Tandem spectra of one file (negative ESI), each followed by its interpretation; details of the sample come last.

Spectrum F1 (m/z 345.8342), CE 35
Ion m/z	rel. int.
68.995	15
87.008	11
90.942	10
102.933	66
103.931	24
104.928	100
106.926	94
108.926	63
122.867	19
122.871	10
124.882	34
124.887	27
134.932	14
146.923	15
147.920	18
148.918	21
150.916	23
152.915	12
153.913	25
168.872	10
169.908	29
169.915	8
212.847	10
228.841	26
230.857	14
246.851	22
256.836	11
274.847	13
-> Likely inorganic or metal-containing ion. Confidence 0.80. Retention 787 s.

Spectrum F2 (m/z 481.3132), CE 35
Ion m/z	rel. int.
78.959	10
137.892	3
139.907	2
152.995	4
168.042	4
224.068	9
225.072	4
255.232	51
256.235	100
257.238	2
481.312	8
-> Composition C23H47NO7P-; not identified further. What was isolated is the M+1 isotope of that ion. Retention 788 s.

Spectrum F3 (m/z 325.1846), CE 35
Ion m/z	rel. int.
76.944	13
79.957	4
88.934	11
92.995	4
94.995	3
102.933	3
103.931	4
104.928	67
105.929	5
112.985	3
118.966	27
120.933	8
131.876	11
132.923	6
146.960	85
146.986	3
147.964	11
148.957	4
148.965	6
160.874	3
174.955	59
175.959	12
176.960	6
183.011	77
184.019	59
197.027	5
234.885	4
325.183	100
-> Likely formula C18H30O3S ([M-H]-, ion C18H29O3S-). Some main peaks are unassigned, so the spectrum may be mixed. Retention 788 s.

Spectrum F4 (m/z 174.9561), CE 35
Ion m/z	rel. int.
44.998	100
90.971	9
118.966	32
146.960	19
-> Likely inorganic or metal-containing ion. Confidence 0.80. Retention 789 s.

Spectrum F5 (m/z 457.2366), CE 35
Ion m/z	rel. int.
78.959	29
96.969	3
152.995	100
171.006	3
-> Probably LPA 20:4, C23H39O7P, as [M-H]-. Confidence 0.88. Retention 792 s.
Assigned peaks: 78.959 O3P- | 152.995 C3H6O5P-

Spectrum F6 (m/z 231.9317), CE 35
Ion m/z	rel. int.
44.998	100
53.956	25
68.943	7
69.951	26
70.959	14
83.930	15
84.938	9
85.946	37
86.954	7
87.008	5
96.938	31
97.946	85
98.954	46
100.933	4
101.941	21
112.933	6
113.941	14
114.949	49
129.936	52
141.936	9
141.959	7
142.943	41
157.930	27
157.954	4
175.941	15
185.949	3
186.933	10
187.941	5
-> Likely inorganic or metal-containing ion. Confidence 0.80. Retention 796 s.

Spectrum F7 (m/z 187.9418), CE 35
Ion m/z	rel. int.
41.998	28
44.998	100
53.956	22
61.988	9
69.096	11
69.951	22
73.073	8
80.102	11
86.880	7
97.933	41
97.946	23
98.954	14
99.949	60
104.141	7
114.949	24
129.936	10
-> Likely inorganic or metal-containing ion. Confidence 0.80. Retention 797 s.

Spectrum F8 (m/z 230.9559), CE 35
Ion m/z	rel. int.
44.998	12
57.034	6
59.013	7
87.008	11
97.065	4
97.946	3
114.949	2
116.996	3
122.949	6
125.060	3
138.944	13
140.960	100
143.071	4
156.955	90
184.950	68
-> Neutral losses: CH2O2 to 184.950, C2H2O3 to 156.955. Candidate ion formulas, none certain: C4H8O5PS2-, score 0.14. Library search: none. Retention 798 s.

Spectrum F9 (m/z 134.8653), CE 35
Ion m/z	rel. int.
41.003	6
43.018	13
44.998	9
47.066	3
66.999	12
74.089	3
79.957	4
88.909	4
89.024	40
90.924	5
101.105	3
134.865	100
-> No formula scored well. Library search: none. Retention 804 s.

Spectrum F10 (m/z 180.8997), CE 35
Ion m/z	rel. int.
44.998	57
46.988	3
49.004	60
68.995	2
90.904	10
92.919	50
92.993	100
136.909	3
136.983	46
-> Likely inorganic or metal-containing ion. Confidence 0.80. The spectrum may be mixed. Retention 804 s.

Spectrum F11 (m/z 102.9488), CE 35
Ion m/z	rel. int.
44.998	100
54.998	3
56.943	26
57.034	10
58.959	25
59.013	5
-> Neutral losses: CO2 to 58.959, CH2O2 to 56.943. No formula scored well. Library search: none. Retention 807 s.

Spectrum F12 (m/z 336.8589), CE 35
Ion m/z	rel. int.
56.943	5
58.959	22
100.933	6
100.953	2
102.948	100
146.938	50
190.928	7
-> Likely inorganic or metal-containing ion. Confidence 0.80. Retention 808 s.

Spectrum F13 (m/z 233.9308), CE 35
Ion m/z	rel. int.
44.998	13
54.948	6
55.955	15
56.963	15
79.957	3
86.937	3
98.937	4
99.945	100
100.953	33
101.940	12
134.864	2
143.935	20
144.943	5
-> Likely inorganic or metal-containing ion. Confidence 0.80. Retention 808 s.

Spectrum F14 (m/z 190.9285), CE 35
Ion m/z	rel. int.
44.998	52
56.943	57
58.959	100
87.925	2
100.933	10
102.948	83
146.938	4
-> Likely inorganic or metal-containing ion. Confidence 0.80. Retention 809 s.

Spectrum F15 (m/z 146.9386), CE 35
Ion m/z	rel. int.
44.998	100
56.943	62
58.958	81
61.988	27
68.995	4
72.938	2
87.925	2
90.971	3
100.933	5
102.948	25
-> Likely inorganic or metal-containing ion. Confidence 0.80. Retention 809 s.

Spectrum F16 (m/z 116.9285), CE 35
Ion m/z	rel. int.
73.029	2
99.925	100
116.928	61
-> Likely inorganic or metal-containing ion. A better scan would help confirm this. Confidence 0.78. Retention 810 s.

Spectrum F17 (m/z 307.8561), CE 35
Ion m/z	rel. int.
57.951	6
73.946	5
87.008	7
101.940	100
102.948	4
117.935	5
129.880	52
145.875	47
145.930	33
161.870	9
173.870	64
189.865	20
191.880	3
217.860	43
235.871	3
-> Likely inorganic or metal-containing ion. Confidence 0.80. Retention 810 s.

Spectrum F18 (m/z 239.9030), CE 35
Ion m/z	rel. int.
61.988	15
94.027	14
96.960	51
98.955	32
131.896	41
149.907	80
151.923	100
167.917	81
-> Likely inorganic or metal-containing ion. Confidence 0.80. Retention 813 s.

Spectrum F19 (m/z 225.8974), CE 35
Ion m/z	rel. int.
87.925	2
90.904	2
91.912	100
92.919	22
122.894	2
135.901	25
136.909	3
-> Likely inorganic or metal-containing ion. Confidence 0.80. Retention 814 s.

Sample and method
Organism: Homo sapiens
MS platform: Thermo Orbitrap Fusion Lumos Tribrid
Study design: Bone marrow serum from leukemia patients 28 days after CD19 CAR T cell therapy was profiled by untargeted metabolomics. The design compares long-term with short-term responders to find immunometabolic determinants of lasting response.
Run details: material: bone marrow serum; clinical group: leukemia, long-term responder to CD19 CAR T therapy; method: reversed-phase negative; treatment: CD19 CAR T cell therapy; time: day 28 after CAR T infusion
Data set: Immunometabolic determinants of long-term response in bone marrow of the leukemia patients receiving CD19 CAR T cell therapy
